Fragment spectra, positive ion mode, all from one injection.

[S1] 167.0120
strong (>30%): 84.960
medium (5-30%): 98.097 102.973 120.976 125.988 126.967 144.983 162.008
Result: Likely inorganic or metal-containing ion. Eluted at 650 s.

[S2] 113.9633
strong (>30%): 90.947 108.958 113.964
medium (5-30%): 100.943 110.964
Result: Likely iron adduct ion: FeC2H4NO+. This scan alone may not settle the call. Eluted at 653 s.

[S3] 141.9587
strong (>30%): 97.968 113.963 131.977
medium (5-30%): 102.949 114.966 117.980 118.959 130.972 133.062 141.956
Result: Likely inorganic or metal-containing ion. Eluted at 655 s.

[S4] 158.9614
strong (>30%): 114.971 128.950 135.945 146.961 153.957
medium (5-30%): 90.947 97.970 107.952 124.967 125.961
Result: Likely inorganic or metal-containing ion. Eluted at 655 s.

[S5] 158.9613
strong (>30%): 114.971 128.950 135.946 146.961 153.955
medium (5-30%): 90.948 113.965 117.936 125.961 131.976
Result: Likely inorganic or metal-containing ion. Eluted at 656 s.

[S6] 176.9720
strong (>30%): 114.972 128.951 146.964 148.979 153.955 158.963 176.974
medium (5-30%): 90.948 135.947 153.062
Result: Likely inorganic or metal-containing ion. Eluted at 657 s.

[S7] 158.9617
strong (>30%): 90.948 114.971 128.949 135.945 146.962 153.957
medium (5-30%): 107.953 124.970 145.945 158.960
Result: Likely inorganic or metal-containing ion. Eluted at 657 s.

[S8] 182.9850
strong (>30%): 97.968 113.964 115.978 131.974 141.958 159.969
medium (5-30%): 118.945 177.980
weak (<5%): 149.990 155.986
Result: Likely inorganic or metal-containing ion. Eluted at 658 s.

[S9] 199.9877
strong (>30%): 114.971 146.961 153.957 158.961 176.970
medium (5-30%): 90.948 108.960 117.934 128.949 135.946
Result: Likely inorganic or metal-containing ion. Eluted at 658 s.

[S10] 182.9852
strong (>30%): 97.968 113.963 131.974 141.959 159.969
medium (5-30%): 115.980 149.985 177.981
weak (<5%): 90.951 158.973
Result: Likely inorganic or metal-containing ion. Eluted at 659 s.

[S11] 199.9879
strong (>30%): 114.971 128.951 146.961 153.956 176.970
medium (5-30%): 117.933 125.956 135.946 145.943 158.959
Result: Likely inorganic or metal-containing ion. Eluted at 659 s.

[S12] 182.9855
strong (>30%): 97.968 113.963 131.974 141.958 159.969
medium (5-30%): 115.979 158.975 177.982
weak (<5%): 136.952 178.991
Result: Likely inorganic or metal-containing ion. Eluted at 660 s.

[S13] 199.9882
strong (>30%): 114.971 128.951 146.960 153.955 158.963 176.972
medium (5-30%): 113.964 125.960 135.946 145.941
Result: Likely inorganic or metal-containing ion. Eluted at 660 s.

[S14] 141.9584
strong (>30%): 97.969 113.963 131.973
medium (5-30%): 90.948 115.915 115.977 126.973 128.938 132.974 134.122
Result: Likely inorganic or metal-containing ion. Eluted at 662 s.

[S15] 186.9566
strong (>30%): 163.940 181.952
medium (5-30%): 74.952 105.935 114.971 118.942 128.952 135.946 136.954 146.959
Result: Likely inorganic or metal-containing ion. Eluted at 663 s.

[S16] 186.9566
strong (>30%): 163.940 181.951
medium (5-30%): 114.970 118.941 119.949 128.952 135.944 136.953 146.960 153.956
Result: Likely inorganic or metal-containing ion. Eluted at 664 s.

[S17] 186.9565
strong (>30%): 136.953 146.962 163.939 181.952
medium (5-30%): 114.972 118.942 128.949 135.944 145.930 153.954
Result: Likely inorganic or metal-containing ion. Eluted at 666 s.

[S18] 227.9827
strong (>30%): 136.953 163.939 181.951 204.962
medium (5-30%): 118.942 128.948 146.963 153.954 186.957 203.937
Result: Likely inorganic or metal-containing ion. Eluted at 670 s.

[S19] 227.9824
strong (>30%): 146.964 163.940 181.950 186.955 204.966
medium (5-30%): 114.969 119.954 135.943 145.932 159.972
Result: Likely inorganic or metal-containing ion. Eluted at 671 s.

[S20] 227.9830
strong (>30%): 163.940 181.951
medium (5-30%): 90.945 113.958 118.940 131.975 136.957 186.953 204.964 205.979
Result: Likely inorganic or metal-containing ion. Eluted at 671 s.

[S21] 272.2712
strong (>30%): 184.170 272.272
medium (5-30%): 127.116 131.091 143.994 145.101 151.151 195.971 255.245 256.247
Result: Ranked ion formulas (unconfirmed): C15H34N3O+ (23% of fragment height). Losses from the precursor: NH3 to 255.245. Eluted at 679 s.

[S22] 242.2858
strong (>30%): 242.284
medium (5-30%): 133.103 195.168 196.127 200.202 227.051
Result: Ion formula probably C16H36N+. This scan alone may not settle the call. Eluted at 690 s.

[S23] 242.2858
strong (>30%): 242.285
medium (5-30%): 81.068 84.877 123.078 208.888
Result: Ion formula probably C16H36N+. This scan alone may not settle the call. Eluted at 691 s.

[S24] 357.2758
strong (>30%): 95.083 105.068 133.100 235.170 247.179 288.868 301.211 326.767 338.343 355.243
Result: Low-mass fragments fit 133.100 C10H13+. Eluted at 699 s.

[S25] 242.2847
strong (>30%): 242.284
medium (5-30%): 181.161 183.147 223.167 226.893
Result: The ion is C16H36N+. Eluted at 700 s.

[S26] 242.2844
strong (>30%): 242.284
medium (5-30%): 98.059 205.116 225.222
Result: The ion is C16H36N+. Eluted at 705 s.

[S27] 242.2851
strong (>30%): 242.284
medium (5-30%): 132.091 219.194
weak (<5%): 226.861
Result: Ion formula probably C16H36N+. Eluted at 708 s.

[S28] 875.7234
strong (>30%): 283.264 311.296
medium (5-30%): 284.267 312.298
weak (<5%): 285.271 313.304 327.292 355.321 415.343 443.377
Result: Fragments: 311.296 C20H39O2+, 283.264 C18H35O2+. Ion formula probably C50H99O11+. Eluted at 710 s.

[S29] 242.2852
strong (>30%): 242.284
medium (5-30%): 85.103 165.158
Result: The ion is C16H36N+. This scan alone may not settle the call. Eluted at 711 s.

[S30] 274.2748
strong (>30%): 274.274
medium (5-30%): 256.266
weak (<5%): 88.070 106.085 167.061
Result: Ion formula probably C16H36NO2+. Eluted at 712 s.

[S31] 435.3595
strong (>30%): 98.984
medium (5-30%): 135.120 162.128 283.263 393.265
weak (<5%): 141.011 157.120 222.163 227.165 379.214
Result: Tentatively Tris(2-ethylhexyl)phosphate, CCCCC(CC)COP(=O)(OCC(CC)CCCC)OCC(CC)CCCC or a related isomer (C24H51O4P, [M+H]+). Class: Organic phosphoric acids and derivatives. Eluted at 713 s.
Possible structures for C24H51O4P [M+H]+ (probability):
- Tris(2-ethylhexyl)phosphate, CCCCC(CC)COP(=O)(OCC(CC)CCCC)OCC(CC)CCCC (33%)
- didodecyl hydrogen phosphate, CCCCCCCCCCCCOP(=O)(O)OCCCCCCCCCCCC (9%)
- trioctyl phosphate, CCCCCCCCOP(=O)(OCCCCCCCC)OCCCCCCCC (5%)
- something else (53%)

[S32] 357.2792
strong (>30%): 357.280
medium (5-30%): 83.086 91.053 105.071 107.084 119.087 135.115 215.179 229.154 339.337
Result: The ion is C24H37O2+. Eluted at 713 s.

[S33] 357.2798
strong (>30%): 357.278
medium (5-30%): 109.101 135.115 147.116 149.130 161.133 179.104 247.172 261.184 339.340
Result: Ion formula probably C24H37O2+. Eluted at 714 s.

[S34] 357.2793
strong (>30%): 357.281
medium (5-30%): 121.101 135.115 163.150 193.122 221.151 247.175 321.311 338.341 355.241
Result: The ion is C24H37O2+. This scan alone may not settle the call. Eluted at 715 s.

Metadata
Organism or sample type: Homo sapiens
MS platform: maXis
Study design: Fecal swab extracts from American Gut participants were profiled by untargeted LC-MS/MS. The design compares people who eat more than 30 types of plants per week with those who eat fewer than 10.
Preparation in this study: Fecal swab heads extracted with 90% ethanol-water, sonicated, dried and resuspended; reverse-phase C18 UHPLC on Bruker Impact HD qTOF, positive ESI, data-dependent MS/MS.
Extract: 90% ethanol-water
Material: feces (swab extract)
Project: AMG Veg 500 09222016
Accession: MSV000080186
